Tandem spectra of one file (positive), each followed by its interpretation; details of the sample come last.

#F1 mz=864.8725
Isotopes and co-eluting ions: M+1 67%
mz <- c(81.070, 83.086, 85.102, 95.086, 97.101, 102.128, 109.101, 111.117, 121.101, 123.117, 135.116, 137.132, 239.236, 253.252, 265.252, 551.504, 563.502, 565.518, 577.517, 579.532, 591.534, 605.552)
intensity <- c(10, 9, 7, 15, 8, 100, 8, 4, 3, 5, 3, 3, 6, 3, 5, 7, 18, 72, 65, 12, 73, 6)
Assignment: Low-mass fragments fit 123.117 C9H15+, 109.101 C8H13+, 102.128 C6H16N+, 97.101 C7H13+, 95.086 C7H11+, 85.102 C6H13+, 83.086 C6H11+, 81.070 C6H9+. Formula: undetermined. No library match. Eluted at 1033 s. CE 25.

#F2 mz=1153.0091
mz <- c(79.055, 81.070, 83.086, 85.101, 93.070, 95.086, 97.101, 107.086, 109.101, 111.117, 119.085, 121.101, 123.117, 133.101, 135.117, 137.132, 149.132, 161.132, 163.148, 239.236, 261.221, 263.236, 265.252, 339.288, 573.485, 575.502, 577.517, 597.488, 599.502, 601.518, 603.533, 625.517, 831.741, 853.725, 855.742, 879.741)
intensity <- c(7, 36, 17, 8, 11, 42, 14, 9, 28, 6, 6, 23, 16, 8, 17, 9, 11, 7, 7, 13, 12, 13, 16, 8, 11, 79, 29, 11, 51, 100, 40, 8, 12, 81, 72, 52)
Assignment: Ion formula probably C73H134NO8+. Eluted at 1036 s. CE 25.

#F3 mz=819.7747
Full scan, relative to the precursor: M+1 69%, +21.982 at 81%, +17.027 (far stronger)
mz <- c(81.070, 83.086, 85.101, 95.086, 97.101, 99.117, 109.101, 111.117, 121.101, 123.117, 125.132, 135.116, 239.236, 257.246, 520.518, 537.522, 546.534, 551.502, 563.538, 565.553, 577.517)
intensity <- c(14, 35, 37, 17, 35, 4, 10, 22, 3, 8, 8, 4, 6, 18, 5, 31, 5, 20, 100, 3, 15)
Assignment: The ion is C53H103O5+. Likely class: Glycerolipids. Eluted at 1038 s. CE 25.
Assigned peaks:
- 551.502 = C35H67O4+
- 239.236 = C16H31O+
- 125.132 = C9H17+
- 123.117 = C9H15+
- 111.117 = C8H15+
- 109.101 = C8H13+
- 99.117 = C7H15+
- 97.101 = C7H13+
- 95.086 = C7H11+
- 85.101 = C6H13+
- 83.086 = C6H11+
- 81.070 = C6H9+

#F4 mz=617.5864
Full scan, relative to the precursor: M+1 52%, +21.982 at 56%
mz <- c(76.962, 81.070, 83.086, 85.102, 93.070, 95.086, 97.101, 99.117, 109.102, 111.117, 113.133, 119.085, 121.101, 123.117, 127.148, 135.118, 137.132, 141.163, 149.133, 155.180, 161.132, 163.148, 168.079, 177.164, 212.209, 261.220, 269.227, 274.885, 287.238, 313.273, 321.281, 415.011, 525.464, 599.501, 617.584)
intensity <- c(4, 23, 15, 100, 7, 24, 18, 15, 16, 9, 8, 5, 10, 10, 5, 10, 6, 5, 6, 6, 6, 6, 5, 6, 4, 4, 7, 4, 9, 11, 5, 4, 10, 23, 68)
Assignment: Tentative formulas, best first: C41H77O3+, score 0.81. If right, neutral C41H76O3, [M+H]+. Under C41H77O3+: assigned ions: 313.273 C19H37O3+, 287.238 C20H31O+, 269.227 C20H29+, 177.164 C13H21+, 163.148 C12H19+, 161.132 C12H17+, 155.180 C11H23+, 149.133 C11H17+, 137.132 C10H17+, 135.118 C10H15+, 127.148 C9H19+, 123.117 C9H15+, 121.101 C9H13+, 119.085 C9H11+, 113.133 C8H17+, 111.117 C8H15+, 109.102 C8H13+, 99.117 C7H15+, 97.101 C7H13+, 95.086 C7H11+, 93.070 C7H9+, 85.102 C6H13+, 83.086 C6H11+, 81.070 C6H9+. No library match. Eluted at 1041 s. CE 25.

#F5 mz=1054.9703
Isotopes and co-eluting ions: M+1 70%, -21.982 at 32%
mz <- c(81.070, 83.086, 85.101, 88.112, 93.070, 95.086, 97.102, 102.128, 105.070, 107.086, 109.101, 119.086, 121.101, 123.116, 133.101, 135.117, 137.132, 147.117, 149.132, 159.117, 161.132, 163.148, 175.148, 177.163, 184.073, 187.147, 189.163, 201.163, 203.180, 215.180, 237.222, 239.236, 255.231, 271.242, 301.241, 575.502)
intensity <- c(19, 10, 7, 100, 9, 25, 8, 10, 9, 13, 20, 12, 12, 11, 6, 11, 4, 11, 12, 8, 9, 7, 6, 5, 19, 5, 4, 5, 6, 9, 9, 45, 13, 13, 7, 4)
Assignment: Ion formula probably C68H128NO6+. Likely class: Glycerolipids. Eluted at 1044 s. CE 25.
Assigned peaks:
- 271.242 = C20H31+
- 255.231 = C16H31O2+
- 239.236 = C16H31O+
- 237.222 = C16H29O+
- 215.180 = C16H23+
- 203.180 = C15H23+
- 201.163 = C15H21+
- 189.163 = C14H21+
- 184.073 = C9H12O4+•
- 177.163 = C13H21+
- 175.148 = C13H19+
- 163.148 = C12H19+
- 161.132 = C12H17+
- 159.117 = C12H15+
- 149.132 = C11H17+
- 147.117 = C11H15+
- 137.132 = C10H17+
- 135.117 = C10H15+
- 133.101 = C10H13+
- 123.116 = C9H15+
- 121.101 = C9H13+
- 119.086 = C9H11+
- 109.101 = C8H13+
- 107.086 = C8H11+
- 105.070 = C8H9+
- 97.102 = C7H13+
- 95.086 = C7H11+
- 93.070 = C7H9+
- 85.101 = C6H13+
- 83.086 = C6H11+
- 81.070 = C6H9+

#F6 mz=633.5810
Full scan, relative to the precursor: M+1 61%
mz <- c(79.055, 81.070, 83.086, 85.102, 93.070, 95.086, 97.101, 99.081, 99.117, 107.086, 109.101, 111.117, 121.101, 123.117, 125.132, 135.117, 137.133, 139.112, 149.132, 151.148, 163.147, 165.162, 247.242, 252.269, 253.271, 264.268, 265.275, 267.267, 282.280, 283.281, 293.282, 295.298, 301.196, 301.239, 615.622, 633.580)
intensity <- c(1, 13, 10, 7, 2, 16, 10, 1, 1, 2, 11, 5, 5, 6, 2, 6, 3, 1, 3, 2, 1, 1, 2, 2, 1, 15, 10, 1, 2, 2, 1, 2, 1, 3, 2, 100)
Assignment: Likely formula C41H78O5 ([M+H-H2O]+, ion C41H77O4+). Likely class: Glycerolipids. A better scan would help confirm this. Eluted at 1045 s. CE 25.
Assigned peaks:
- 633.580 = C41H77O4+ (precursor)
- 301.239 = C17H33O4+
- 247.242 = C18H31+
- 163.147 = C12H19+
- 151.148 = C11H19+
- 149.132 = C11H17+
- 139.112 = C9H15O+
- 137.133 = C10H17+
- 135.117 = C10H15+
- 125.132 = C9H17+
- 123.117 = C9H15+
- 121.101 = C9H13+
- 111.117 = C8H15+
- 109.101 = C8H13+
- 107.086 = C8H11+
- 99.117 = C7H15+
- 99.081 = C6H11O+
- 97.101 = C7H13+
- 95.086 = C7H11+
- 93.070 = C7H9+
- 85.102 = C6H13+
- 83.086 = C6H11+
- 81.070 = C6H9+
- 79.055 = C6H7+

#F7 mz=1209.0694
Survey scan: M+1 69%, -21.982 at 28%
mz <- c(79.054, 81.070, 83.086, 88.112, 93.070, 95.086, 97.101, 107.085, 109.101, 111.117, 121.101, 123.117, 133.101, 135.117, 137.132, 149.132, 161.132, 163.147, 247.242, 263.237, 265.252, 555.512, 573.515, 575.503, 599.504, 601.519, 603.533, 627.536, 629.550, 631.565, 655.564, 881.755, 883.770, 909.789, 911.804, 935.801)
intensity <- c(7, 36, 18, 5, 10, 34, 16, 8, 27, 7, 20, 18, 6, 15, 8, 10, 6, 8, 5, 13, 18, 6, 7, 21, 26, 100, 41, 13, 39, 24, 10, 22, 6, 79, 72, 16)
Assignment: Low-mass fragments fit 161.132 C12H17+, 149.132 C11H17+, 137.132 C10H17+, 135.117 C10H15+, 133.101 C10H13+, 123.117 C9H15+, 121.101 C9H13+, 111.117 C8H15+, 109.101 C8H13+, 107.085 C8H11+, 97.101 C7H13+, 95.086 C7H11+, 93.070 C7H9+, 88.112 C5H14N+, 83.086 C6H11+, 81.070 C6H9+, 79.054 C6H7+. Formula: undetermined. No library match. Eluted at 1053 s. CE 25.

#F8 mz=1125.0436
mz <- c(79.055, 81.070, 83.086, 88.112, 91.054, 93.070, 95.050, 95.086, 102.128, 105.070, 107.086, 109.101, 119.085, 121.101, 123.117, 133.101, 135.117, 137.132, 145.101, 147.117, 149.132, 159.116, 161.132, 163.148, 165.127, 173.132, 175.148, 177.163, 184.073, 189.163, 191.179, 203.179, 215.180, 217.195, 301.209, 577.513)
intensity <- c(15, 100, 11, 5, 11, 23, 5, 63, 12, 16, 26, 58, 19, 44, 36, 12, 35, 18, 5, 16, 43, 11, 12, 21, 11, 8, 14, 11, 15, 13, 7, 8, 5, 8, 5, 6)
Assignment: Low-mass fragments fit 173.132 C13H17+, 163.148 C12H19+, 149.132 C11H17+, 147.117 C11H15+, 135.117 C10H15+, 133.101 C10H13+, 123.117 C9H15+, 121.101 C9H13+, 119.085 C9H11+, 109.101 C8H13+, 107.086 C8H11+, 105.070 C8H9+, 102.128 C6H16N+, 95.086 C7H11+, 95.050 C6H7O+, 93.070 C7H9+, 91.054 C7H7+, 83.086 C6H11+, 81.070 C6H9+, 79.055 C6H7+. Formula: undetermined. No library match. Eluted at 1058 s. CE 25.

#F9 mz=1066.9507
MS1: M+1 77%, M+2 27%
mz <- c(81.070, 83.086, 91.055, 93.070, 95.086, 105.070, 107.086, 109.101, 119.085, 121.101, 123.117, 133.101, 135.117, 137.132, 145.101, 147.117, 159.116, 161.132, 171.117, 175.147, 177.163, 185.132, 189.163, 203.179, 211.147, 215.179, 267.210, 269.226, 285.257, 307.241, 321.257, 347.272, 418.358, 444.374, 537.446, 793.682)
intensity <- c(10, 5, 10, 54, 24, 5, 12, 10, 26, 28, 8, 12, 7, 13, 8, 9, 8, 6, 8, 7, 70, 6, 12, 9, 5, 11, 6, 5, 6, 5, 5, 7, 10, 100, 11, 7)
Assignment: Ion formula probably C72H124NO4+. This ion alone may not settle the call. Eluted at 1078 s. CE 25.
Assigned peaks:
- 444.374 = C33H48+•
- 321.257 = C24H33+
- 285.257 = C21H33+
- 269.226 = C20H29+
- 267.210 = C20H27+
- 215.179 = C16H23+
- 203.179 = C15H23+
- 189.163 = C14H21+
- 185.132 = C14H17+
- 177.163 = C13H21+
- 175.147 = C13H19+
- 171.117 = C13H15+
- 161.132 = C12H17+
- 159.116 = C12H15+
- 147.117 = C11H15+
- 145.101 = C11H13+
- 137.132 = C10H17+
- 135.117 = C10H15+
- 133.101 = C10H13+
- 123.117 = C9H15+
- 121.101 = C9H13+
- 119.085 = C9H11+
- 109.101 = C8H13+
- 107.086 = C8H11+
- 105.070 = C8H9+
- 95.086 = C7H11+
- 93.070 = C7H9+
- 91.055 = C7H7+
- 83.086 = C6H11+
- 81.070 = C6H9+

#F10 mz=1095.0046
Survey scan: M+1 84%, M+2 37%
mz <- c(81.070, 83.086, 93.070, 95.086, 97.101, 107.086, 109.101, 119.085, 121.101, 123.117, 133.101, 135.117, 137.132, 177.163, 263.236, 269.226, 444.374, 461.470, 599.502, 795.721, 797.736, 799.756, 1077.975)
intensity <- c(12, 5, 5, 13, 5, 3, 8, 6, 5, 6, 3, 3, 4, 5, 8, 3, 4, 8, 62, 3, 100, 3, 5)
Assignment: Ion formula probably C71H132NO6+. Eluted at 1080 s. CE 25.
Assigned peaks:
- 1077.975 = C71H129O6+ (NH3 lost)
- 797.736 = C53H97O4+
- 263.236 = C18H31O+
- 177.163 = C13H21+
- 123.117 = C9H15+
- 121.101 = C9H13+
- 119.085 = C9H11+
- 109.101 = C8H13+
- 97.101 = C7H13+
- 95.086 = C7H11+
- 93.070 = C7H9+
- 83.086 = C6H11+
- 81.070 = C6H9+

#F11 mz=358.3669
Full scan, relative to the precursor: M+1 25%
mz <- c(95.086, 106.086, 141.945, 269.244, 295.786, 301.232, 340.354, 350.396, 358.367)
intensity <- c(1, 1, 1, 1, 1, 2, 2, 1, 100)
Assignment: Ion formula probably C22H48NO2+. Eluted at 1080 s. CE 25.

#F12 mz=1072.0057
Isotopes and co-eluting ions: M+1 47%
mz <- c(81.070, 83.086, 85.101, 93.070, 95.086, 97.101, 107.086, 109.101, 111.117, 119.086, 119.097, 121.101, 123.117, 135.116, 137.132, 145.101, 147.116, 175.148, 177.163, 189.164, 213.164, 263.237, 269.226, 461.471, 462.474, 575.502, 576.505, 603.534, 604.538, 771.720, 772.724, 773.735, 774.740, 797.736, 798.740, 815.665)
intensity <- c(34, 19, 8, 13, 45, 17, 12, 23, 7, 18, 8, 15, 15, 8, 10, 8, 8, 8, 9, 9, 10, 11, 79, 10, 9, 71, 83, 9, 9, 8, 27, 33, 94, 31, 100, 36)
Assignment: Ion formula probably C69H132NO6+. The selected precursor is its M+1 isotope peak. Eluted at 1088 s. CE 25.

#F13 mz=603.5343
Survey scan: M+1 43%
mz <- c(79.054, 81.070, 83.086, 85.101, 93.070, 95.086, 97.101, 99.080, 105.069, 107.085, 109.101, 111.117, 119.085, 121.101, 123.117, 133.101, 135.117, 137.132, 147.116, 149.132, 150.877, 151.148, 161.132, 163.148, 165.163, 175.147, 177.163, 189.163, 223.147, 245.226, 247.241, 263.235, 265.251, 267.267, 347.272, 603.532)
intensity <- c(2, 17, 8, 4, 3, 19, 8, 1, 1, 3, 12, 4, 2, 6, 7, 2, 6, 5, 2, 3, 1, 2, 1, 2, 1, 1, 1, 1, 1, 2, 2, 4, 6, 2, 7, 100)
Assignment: Likely formula C39H72O5 ([M+H-H2O]+, ion C39H71O4+). Likely class: Glycerolipids. Eluted at 1094 s. CE 25.
Assigned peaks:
- 603.532 = C39H71O4+ (precursor)
- 245.226 = C18H29+
- 189.163 = C14H21+
- 177.163 = C13H21+
- 165.163 = C12H21+
- 163.148 = C12H19+
- 161.132 = C12H17+
- 151.148 = C11H19+
- 149.132 = C11H17+
- 147.116 = C11H15+
- 137.132 = C10H17+
- 135.117 = C10H15+
- 133.101 = C10H13+
- 123.117 = C9H15+
- 121.101 = C9H13+
- 119.085 = C9H11+
- 111.117 = C8H15+
- 109.101 = C8H13+
- 107.085 = C8H11+
- 105.069 = C8H9+
- 99.080 = C6H11O+
- 97.101 = C7H13+
- 95.086 = C7H11+
- 93.070 = C7H9+
- 85.101 = C6H13+
- 83.086 = C6H11+
- 81.070 = C6H9+
- 79.054 = C6H7+

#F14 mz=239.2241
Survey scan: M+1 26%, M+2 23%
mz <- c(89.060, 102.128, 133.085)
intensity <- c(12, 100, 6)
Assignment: Low-mass fragments fit 102.128 C6H16N+. Formula: undetermined. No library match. Eluted at 1113 s. CE 25.

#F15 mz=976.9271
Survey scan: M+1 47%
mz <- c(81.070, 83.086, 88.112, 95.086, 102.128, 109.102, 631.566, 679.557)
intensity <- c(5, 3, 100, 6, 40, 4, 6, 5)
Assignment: Ion formula probably C62H122NO6+. The call may need more than this one scan. Eluted at 1119 s. CE 25.
Assigned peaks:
- 95.086 = C7H11+
- 81.070 = C6H9+

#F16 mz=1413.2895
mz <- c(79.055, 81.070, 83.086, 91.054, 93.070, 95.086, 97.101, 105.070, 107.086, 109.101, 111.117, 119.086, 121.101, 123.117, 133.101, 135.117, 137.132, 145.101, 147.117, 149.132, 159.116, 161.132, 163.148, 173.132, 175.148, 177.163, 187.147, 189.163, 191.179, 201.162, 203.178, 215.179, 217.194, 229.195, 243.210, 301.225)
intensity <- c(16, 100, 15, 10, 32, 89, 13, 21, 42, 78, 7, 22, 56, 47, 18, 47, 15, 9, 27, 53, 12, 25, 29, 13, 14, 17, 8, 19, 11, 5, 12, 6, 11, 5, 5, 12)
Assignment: Low-mass fragments fit 163.148 C12H19+, 161.132 C12H17+, 149.132 C11H17+, 147.117 C11H15+, 145.101 C11H13+, 137.132 C10H17+, 135.117 C10H15+, 133.101 C10H13+, 123.117 C9H15+, 121.101 C9H13+, 119.086 C9H11+, 111.117 C8H15+, 109.101 C8H13+, 107.086 C8H11+, 105.070 C8H9+, 97.101 C7H13+, 95.086 C7H11+, 93.070 C7H9+, 91.054 C7H7+, 83.086 C6H11+, 81.070 C6H9+, 79.055 C6H7+. Formula: undetermined. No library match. Eluted at 1125 s. CE 25.

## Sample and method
Organism: Mus musculus
Instrument: Thermo Q Exactive Plus Orbitrap
Run details: treatment: 24 h fasting, no NAC; method: positive mode, reversed phase C18; material: liver; genotype: wild type; chromatography: Reversed phase; ACQUITY UPLC CSH C18 (100 x 2.1mm,1.7um)
Study: Lipidomics study on the effect of LBP protein on hepatic lipid composition in mice
